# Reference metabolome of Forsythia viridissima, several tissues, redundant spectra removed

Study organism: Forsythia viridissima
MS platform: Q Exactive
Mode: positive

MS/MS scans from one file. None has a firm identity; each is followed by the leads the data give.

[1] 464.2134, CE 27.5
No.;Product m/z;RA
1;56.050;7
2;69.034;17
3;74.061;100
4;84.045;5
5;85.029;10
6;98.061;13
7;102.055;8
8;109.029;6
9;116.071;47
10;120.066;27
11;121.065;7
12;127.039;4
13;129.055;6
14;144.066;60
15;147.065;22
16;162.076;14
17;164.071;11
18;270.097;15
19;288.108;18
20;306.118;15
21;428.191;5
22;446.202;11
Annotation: Best ion formula, uncertain: C20H34NO11+.
Peak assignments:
m/z 56.050 C3H6N+
m/z 69.034 C4H5O+
m/z 74.061 C3H8NO+
m/z 84.045 C4H6NO+
m/z 85.029 C4H5O2+
m/z 98.061 C5H8NO+
m/z 102.055 C4H8NO2+
m/z 109.029 C6H5O2+
m/z 116.071 C5H10NO2+
m/z 120.066 C4H10NO3+
m/z 121.065 C8H9O+
m/z 129.055 C6H9O3+
m/z 144.066 C6H10NO3+
m/z 147.065 C6H11O4+
m/z 162.076 C6H12NO4+
m/z 164.071 C9H10NO2+
m/z 270.097 C12H16NO6+
m/z 288.108 C12H18NO7+
m/z 306.118 C12H20NO8+

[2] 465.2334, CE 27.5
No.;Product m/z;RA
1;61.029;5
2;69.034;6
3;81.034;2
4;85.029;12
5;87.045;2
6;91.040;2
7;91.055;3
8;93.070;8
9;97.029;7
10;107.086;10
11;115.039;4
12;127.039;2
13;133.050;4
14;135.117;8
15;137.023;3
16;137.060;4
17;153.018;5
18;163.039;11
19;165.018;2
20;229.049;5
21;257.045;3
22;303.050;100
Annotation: Best ion formula, uncertain: C21H37O11+. Some main peaks are unassigned, so the spectrum may be mixed.

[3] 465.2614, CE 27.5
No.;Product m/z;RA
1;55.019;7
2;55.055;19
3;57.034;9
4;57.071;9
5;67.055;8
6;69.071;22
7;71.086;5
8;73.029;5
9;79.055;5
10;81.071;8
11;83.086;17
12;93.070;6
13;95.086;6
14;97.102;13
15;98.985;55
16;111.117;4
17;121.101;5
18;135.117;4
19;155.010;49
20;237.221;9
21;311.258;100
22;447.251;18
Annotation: Tentatively the lipid LPG 16:1 (C22H43O9P, [M+H-H2O]+).
Peak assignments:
m/z 55.019 C3H3O+
m/z 55.055 C4H7+
m/z 57.034 C3H5O+
m/z 57.071 C4H9+
m/z 67.055 C5H7+
m/z 69.071 C5H9+
m/z 71.086 C5H11+
m/z 73.029 C3H5O2+
m/z 79.055 C6H7+
m/z 81.071 C6H9+
m/z 83.086 C6H11+
m/z 93.070 C7H9+
m/z 95.086 C7H11+
m/z 97.102 C7H13+
m/z 98.985 H4O4P+
m/z 121.101 C9H13+
m/z 135.117 C10H15+
m/z 155.010 C3H8O5P+
m/z 237.221 C16H29O+
m/z 311.258 C19H35O3+
m/z 447.251 C22H40O7P+

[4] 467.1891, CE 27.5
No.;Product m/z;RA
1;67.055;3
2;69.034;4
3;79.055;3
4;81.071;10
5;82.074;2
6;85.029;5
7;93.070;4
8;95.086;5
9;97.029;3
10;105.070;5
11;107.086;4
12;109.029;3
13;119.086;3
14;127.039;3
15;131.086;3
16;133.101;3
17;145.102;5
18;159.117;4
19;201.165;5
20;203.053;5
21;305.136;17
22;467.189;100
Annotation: Best ion formula, uncertain: C21H32NaO10+.
Peak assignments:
m/z 67.055 C5H7+
m/z 69.034 C4H5O+
m/z 79.055 C6H7+
m/z 81.071 C6H9+
m/z 85.029 C4H5O2+
m/z 93.070 C7H9+
m/z 95.086 C7H11+
m/z 97.029 C5H5O2+
m/z 105.070 C8H9+
m/z 107.086 C8H11+
m/z 109.029 C6H5O2+
m/z 119.086 C9H11+
m/z 127.039 C6H7O3+
m/z 131.086 C10H11+
m/z 133.101 C10H13+
m/z 145.102 C11H13+
m/z 159.117 C12H15+
m/z 201.165 C15H21+
m/z 203.053 C6H12NaO6+
m/z 305.136 C15H22NaO5+
m/z 467.189 C21H32NaO10+ precursor

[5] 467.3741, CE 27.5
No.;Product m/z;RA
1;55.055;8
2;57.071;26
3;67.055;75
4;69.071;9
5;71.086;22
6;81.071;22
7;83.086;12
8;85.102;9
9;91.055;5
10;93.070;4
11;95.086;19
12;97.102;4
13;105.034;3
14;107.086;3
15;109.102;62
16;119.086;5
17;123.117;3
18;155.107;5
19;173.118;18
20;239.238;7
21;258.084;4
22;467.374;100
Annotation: Best ion formula, uncertain: C28H51O5+.
Peak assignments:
m/z 55.055 C4H7+
m/z 57.071 C4H9+
m/z 67.055 C5H7+
m/z 69.071 C5H9+
m/z 71.086 C5H11+
m/z 81.071 C6H9+
m/z 83.086 C6H11+
m/z 85.102 C6H13+
m/z 91.055 C7H7+
m/z 93.070 C7H9+
m/z 95.086 C7H11+
m/z 97.102 C7H13+
m/z 105.034 C7H5O+
m/z 107.086 C8H11+
m/z 109.102 C8H13+
m/z 119.086 C9H11+
m/z 123.117 C9H15+
m/z 155.107 C9H15O2+
m/z 173.118 C9H17O3+
m/z 239.238 C16H31O+
m/z 467.374 C28H51O5+ precursor

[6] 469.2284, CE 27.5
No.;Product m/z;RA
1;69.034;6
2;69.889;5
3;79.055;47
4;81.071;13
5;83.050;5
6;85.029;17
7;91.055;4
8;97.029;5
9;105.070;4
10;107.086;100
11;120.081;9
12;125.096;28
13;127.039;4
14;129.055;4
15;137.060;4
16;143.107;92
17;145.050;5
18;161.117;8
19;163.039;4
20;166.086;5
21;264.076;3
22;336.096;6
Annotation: Ion C20H37O12+, likely [M+H]+ of C20H36O12; structure open.
Peak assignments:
m/z 69.034 C4H5O+
m/z 79.055 C6H7+
m/z 81.071 C6H9+
m/z 83.050 C5H7O+
m/z 85.029 C4H5O2+
m/z 91.055 C7H7+
m/z 97.029 C5H5O2+
m/z 107.086 C8H11+
m/z 125.096 C8H13O+
m/z 127.039 C6H7O3+
m/z 129.055 C6H9O3+
m/z 143.107 C8H15O2+
m/z 145.050 C6H9O4+
m/z 161.117 C8H17O3+

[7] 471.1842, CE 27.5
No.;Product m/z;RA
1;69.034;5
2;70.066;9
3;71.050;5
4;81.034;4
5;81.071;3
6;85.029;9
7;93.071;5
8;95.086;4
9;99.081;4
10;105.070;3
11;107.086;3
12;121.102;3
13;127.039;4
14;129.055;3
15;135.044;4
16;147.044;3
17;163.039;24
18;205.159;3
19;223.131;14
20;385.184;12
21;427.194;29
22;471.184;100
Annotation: Neutral losses: CO2 to 427.194, C3H2O3 to 385.184. Fragments with one fitting formula: 129.055 C6H9O3+, 127.039 C6H7O3+, 121.102 C9H13+, 107.086 C8H11+, 105.070 C8H9+, 99.081 C6H11O+, 95.086 C7H11+, 85.029 C4H5O2+, 81.071 C6H9+. Formula: undetermined. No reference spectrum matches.

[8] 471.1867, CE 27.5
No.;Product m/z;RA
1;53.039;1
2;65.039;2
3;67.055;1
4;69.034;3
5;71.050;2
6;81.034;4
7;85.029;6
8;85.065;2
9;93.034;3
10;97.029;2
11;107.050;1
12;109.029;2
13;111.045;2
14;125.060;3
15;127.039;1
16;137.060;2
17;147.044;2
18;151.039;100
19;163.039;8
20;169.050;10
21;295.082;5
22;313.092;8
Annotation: Likely COc1cc(C(=O)OCC2OC(OCCC3(O)CCC(=O)CC3)C(O)C(O)C2O)ccc1O or a close isomer (C22H30O11, [M+H]+).
Peak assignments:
m/z 81.034 C5H5O+
m/z 85.029 C4H5O2+
m/z 151.039 C8H7O3+
m/z 163.039 C9H7O3+
m/z 169.050 C8H9O4+
m/z 295.082 C14H15O7+
m/z 313.092 C14H17O8+
Chance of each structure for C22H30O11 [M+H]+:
COc1cc(C(=O)OCC2OC(OCCC3(O)CCC(=O)CC3)C(O)C(O)C2O)ccc1O, p=0.71
something else, p=0.29

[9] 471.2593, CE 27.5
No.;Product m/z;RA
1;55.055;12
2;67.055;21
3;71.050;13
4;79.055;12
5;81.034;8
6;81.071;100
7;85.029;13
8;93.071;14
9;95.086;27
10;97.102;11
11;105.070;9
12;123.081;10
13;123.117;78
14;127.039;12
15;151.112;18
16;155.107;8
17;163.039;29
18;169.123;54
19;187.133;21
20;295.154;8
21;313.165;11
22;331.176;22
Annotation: Best ion formula, uncertain: C24H39O9+.
Peak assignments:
m/z 55.055 C4H7+
m/z 67.055 C5H7+
m/z 71.050 C4H7O+
m/z 79.055 C6H7+
m/z 81.034 C5H5O+
m/z 81.071 C6H9+
m/z 85.029 C4H5O2+
m/z 93.071 C7H9+
m/z 95.086 C7H11+
m/z 97.102 C7H13+
m/z 105.070 C8H9+
m/z 123.081 C8H11O+
m/z 123.117 C9H15+
m/z 127.039 C6H7O3+
m/z 151.112 C10H15O+
m/z 155.107 C9H15O2+
m/z 163.039 C9H7O3+
m/z 169.123 C10H17O2+
m/z 187.133 C10H19O3+
m/z 295.154 C16H23O5+
m/z 313.165 C16H25O6+
m/z 331.176 C16H27O7+

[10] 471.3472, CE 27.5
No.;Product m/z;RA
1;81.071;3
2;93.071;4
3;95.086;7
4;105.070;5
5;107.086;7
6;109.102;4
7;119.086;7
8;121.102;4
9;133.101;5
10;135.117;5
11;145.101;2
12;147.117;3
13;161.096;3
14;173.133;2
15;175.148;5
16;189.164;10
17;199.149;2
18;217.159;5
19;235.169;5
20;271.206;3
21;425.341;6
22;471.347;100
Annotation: [M+H]+ of C30H46O4, probably enoxolone, CC1(C(=O)O)CCC2(C)CCC3(C)C(=CC(=O)C4C5(C)CCC(O)C(C)(C)C5CCC43C)C2C1. Class: Prenol lipids.
Peak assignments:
m/z 81.071 C6H9+
m/z 93.071 C7H9+
m/z 95.086 C7H11+
m/z 105.070 C8H9+
m/z 107.086 C8H11+
m/z 109.102 C8H13+
m/z 119.086 C9H11+
m/z 121.102 C9H13+
m/z 133.101 C10H13+
m/z 135.117 C10H15+
m/z 145.101 C11H13+
m/z 147.117 C11H15+
m/z 161.096 C11H13O+
m/z 173.133 C13H17+
m/z 175.148 C13H19+
m/z 189.164 C14H21+
m/z 199.149 C15H19+
m/z 217.159 C15H21O+
m/z 235.169 C15H23O2+
m/z 271.206 C19H27O+
m/z 425.341 C29H45O2+
m/z 471.347 C30H47O4+ precursor
Chance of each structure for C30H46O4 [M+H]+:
enoxolone, CC1(C(=O)O)CCC2(C)CCC3(C)C(=CC(=O)C4C5(C)CCC(O)C(C)(C)C5CCC43C)C2C1, p=0.85
something else, p=0.15

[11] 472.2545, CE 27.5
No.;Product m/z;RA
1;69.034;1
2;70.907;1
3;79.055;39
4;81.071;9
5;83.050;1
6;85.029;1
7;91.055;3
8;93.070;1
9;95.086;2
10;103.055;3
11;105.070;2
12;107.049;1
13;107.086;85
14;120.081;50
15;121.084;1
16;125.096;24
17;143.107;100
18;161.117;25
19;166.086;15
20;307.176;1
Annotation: Best ion formula, uncertain: C23H38NO9+.
Peak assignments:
m/z 79.055 C6H7+
m/z 81.071 C6H9+
m/z 107.086 C8H11+
m/z 125.096 C8H13O+
m/z 143.107 C8H15O2+
m/z 161.117 C8H17O3+
m/z 166.086 C9H12NO2+

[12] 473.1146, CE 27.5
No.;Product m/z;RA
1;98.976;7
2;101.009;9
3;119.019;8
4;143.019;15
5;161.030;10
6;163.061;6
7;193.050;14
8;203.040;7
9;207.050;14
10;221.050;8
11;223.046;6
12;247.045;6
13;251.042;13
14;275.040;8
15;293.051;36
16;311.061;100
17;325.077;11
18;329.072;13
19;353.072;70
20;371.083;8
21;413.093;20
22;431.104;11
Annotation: Neutral losses: C2H2O to 431.104, C2H4O2 to 413.093, C6H10O5 to 311.061, C6H12O6 to 293.051. Fragments with one fitting formula: 163.061 C6H11O5+. Formula: undetermined. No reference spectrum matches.

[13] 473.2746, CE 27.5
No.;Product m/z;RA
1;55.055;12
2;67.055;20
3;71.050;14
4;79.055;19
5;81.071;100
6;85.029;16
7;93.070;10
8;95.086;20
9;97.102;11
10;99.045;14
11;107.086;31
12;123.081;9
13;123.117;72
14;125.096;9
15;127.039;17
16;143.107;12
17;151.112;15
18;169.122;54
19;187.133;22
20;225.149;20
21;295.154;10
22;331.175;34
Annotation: Best ion formula, uncertain: C24H41O9+.
Peak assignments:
m/z 55.055 C4H7+
m/z 67.055 C5H7+
m/z 71.050 C4H7O+
m/z 79.055 C6H7+
m/z 81.071 C6H9+
m/z 85.029 C4H5O2+
m/z 93.070 C7H9+
m/z 95.086 C7H11+
m/z 97.102 C7H13+
m/z 99.045 C5H7O2+
m/z 107.086 C8H11+
m/z 123.081 C8H11O+
m/z 123.117 C9H15+
m/z 125.096 C8H13O+
m/z 127.039 C6H7O3+
m/z 143.107 C8H15O2+
m/z 151.112 C10H15O+
m/z 169.122 C10H17O2+
m/z 187.133 C10H19O3+
m/z 225.149 C13H21O3+
m/z 295.154 C16H23O5+
m/z 331.175 C16H27O7+

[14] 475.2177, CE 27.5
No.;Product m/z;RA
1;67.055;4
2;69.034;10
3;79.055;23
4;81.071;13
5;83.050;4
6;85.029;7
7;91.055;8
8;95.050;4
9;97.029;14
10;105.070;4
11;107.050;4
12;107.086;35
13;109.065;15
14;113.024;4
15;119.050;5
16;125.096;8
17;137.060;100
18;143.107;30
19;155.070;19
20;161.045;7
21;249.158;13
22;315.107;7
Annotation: Best ion formula, uncertain: C22H35O11+.
Peak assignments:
m/z 69.034 C4H5O+
m/z 79.055 C6H7+
m/z 81.071 C6H9+
m/z 83.050 C5H7O+
m/z 85.029 C4H5O2+
m/z 91.055 C7H7+
m/z 97.029 C5H5O2+
m/z 105.070 C8H9+
m/z 107.050 C7H7O+
m/z 107.086 C8H11+
m/z 109.065 C7H9O+
m/z 113.024 C5H5O3+
m/z 119.050 C8H7O+
m/z 125.096 C8H13O+
m/z 137.060 C8H9O2+
m/z 143.107 C8H15O2+
m/z 155.070 C8H11O3+
m/z 161.045 C6H9O5+

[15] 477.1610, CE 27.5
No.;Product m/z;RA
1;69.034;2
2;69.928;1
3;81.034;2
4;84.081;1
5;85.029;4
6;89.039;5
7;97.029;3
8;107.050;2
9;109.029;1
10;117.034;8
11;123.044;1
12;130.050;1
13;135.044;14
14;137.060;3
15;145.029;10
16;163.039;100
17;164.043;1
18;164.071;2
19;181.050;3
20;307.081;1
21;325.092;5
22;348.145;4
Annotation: [M+H]+ of C20H28O13; a weak lead is O=C(C=Cc1ccc(O)c(O)c1)OCC1OC(OCC(O)C(O)C(O)CO)C(O)C(O)C1O or something close to it.
Peak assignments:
m/z 89.039 C7H5+
m/z 117.034 C8H5O+
m/z 135.044 C8H7O2+
m/z 145.029 C9H5O2+
m/z 163.039 C9H7O3+
m/z 325.092 C15H17O8+
Chance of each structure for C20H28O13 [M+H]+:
O=C(C=Cc1ccc(O)c(O)c1)OCC1OC(OCC(O)C(O)C(O)CO)C(O)C(O)C1O, p=0.65
something else, p=0.35

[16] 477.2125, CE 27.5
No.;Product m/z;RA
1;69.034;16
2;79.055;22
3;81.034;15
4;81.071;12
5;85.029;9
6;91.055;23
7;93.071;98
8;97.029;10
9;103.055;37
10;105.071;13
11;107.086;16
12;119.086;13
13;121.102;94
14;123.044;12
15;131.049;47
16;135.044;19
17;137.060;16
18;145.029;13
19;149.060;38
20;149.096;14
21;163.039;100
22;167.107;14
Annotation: Best ion formula, uncertain: C25H33O9+.
Peak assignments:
m/z 69.034 C4H5O+
m/z 79.055 C6H7+
m/z 81.034 C5H5O+
m/z 81.071 C6H9+
m/z 85.029 C4H5O2+
m/z 91.055 C7H7+
m/z 93.071 C7H9+
m/z 97.029 C5H5O2+
m/z 103.055 C8H7+
m/z 105.071 C8H9+
m/z 107.086 C8H11+
m/z 119.086 C9H11+
m/z 121.102 C9H13+
m/z 123.044 C7H7O2+
m/z 131.049 C9H7O+
m/z 135.044 C8H7O2+
m/z 137.060 C8H9O2+
m/z 145.029 C9H5O2+
m/z 149.060 C9H9O2+
m/z 149.096 C10H13O+
m/z 163.039 C9H7O3+
m/z 167.107 C10H15O2+

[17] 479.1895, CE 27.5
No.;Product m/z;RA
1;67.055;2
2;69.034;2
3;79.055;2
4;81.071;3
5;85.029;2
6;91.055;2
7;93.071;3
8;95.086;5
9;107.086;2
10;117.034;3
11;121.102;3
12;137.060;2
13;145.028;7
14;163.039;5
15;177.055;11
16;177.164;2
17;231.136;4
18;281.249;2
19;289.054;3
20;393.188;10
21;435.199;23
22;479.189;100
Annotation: Best ion formula, uncertain: C22H32NaO10+.
Peak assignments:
m/z 67.055 C5H7+
m/z 69.034 C4H5O+
m/z 79.055 C6H7+
m/z 81.071 C6H9+
m/z 85.029 C4H5O2+
m/z 91.055 C7H7+
m/z 93.071 C7H9+
m/z 95.086 C7H11+
m/z 107.086 C8H11+
m/z 117.034 C8H5O+
m/z 121.102 C9H13+
m/z 137.060 C8H9O2+
m/z 145.028 C9H5O2+
m/z 163.039 C9H7O3+
m/z 177.055 C10H9O3+
m/z 177.164 C13H21+
m/z 231.136 C13H20NaO2+
m/z 289.054 C9H14NaO9+
m/z 393.188 C19H30NaO7+
m/z 435.199 C21H32NaO8+
m/z 479.189 C22H32NaO10+ precursor

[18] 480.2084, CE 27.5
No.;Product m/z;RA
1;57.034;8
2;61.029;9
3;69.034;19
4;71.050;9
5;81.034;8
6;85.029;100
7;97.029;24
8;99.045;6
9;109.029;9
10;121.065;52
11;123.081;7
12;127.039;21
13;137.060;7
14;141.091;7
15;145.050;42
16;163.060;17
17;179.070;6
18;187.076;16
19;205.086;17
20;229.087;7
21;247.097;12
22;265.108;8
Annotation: [M+NH4]+ of C20H30O12; a weak lead is OCC1OC(OCCc2ccc(OC3OC(CO)C(O)C(O)C3O)cc2)C(O)C(O)C1O or something close to it.
Peak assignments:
m/z 57.034 C3H5O+
m/z 61.029 C2H5O2+
m/z 69.034 C4H5O+
m/z 71.050 C4H7O+
m/z 81.034 C5H5O+
m/z 85.029 C4H5O2+
m/z 97.029 C5H5O2+
m/z 99.045 C5H7O2+
m/z 109.029 C6H5O2+
m/z 121.065 C8H9O+
m/z 123.081 C8H11O+
m/z 127.039 C6H7O3+
m/z 137.060 C8H9O2+
m/z 141.091 C8H13O2+
m/z 145.050 C6H9O4+
m/z 163.060 C6H11O5+
m/z 179.070 C10H11O3+
m/z 187.076 C12H11O2+
m/z 205.086 C12H13O3+
m/z 229.087 C14H13O3+
m/z 247.097 C14H15O4+

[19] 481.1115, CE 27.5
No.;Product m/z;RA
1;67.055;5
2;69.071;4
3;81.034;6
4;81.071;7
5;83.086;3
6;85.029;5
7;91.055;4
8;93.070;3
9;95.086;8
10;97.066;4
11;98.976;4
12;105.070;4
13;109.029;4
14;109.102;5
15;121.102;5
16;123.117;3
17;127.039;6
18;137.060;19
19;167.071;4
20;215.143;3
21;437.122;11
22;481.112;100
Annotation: Neutral losses: CO2 to 437.122. Fragments with one fitting formula: 167.071 C9H11O3+, 127.039 C6H7O3+, 123.117 C9H15+, 121.102 C9H13+, 109.102 C8H13+, 109.029 C6H5O2+, 105.070 C8H9+, 95.086 C7H11+, 93.070 C7H9+, 91.055 C7H7+, 83.086 C6H11+, 81.071 C6H9+, 81.034 C5H5O+. Formula: undetermined. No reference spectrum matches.

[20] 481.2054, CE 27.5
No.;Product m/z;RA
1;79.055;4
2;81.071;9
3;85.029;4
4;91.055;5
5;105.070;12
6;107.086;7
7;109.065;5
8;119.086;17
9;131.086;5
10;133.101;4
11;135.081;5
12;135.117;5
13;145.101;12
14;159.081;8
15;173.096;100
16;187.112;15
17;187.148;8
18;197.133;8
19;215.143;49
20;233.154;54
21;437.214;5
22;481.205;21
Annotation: Ion C24H33O10+, likely [M+H]+ of C24H32O10; structure open.
Peak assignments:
m/z 79.055 C6H7+
m/z 81.071 C6H9+
m/z 91.055 C7H7+
m/z 105.070 C8H9+
m/z 107.086 C8H11+
m/z 109.065 C7H9O+
m/z 119.086 C9H11+
m/z 131.086 C10H11+
m/z 135.081 C9H11O+
m/z 135.117 C10H15+
m/z 145.101 C11H13+
m/z 159.081 C11H11O+
m/z 173.096 C12H13O+
m/z 187.112 C13H15O+
m/z 187.148 C14H19+
m/z 197.133 C15H17+
m/z 215.143 C15H19O+
m/z 233.154 C15H21O2+
m/z 481.205 C24H33O10+ precursor

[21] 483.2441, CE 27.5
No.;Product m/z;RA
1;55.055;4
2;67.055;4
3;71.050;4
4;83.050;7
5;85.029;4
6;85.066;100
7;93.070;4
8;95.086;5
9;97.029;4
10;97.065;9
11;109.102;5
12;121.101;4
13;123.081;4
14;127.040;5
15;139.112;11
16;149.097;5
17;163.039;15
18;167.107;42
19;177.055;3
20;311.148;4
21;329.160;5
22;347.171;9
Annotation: Fragments with one fitting formula: 139.112 C9H15O+, 97.065 C6H9O+, 83.050 C5H7O+. Formula: undetermined. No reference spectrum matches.

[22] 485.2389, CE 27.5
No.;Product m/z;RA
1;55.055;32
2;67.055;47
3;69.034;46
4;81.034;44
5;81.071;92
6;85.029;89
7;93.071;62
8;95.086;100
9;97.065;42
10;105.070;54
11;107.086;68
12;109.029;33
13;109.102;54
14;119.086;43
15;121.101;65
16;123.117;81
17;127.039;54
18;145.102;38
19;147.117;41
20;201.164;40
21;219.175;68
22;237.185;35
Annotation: Best ion formula, uncertain: C24H37O10+.
Peak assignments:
m/z 55.055 C4H7+
m/z 67.055 C5H7+
m/z 69.034 C4H5O+
m/z 81.034 C5H5O+
m/z 81.071 C6H9+
m/z 85.029 C4H5O2+
m/z 93.071 C7H9+
m/z 95.086 C7H11+
m/z 97.065 C6H9O+
m/z 105.070 C8H9+
m/z 107.086 C8H11+
m/z 109.029 C6H5O2+
m/z 109.102 C8H13+
m/z 119.086 C9H11+
m/z 121.101 C9H13+
m/z 123.117 C9H15+
m/z 127.039 C6H7O3+
m/z 145.102 C11H13+
m/z 147.117 C11H15+
m/z 201.164 C15H21+
m/z 219.175 C15H23O+
m/z 237.185 C15H25O2+
